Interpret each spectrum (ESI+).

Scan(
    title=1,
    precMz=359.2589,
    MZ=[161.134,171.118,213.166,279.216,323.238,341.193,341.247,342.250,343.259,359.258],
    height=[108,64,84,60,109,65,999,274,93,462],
    annotation=["","","","","C23H31O+ (2 H2O lost)","","C23H33O2+ (H2O lost)","","","C23H35O3+ precursor"]
)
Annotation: Likely formula C23H34O3 ([M+H]+, ion C23H35O3+). Confidence 0.79. tR 4.7 min.

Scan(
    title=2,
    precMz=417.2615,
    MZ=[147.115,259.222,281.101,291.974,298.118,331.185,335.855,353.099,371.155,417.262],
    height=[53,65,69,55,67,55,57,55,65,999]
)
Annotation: Best ion formula, uncertain: C23H38NaO5+. This ion alone may not settle the call. tR 4.7 min.

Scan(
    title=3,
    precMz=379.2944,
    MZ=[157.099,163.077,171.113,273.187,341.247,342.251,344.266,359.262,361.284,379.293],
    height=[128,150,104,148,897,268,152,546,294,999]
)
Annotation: Mass differences fit H2O to 361.284. tR 4.8 min.

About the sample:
Sample origin: Mus musculus
Acquired on: Bruker impact HD (Q-TOF)
Preparation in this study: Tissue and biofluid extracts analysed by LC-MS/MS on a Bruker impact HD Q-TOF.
Treatment: saline (vehicle control)
Time: embryonic day 17.5
Material: maternal small intestine
Study: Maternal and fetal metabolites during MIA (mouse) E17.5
Tags: Microbiome, pregnancy, fetomaternal
Accession: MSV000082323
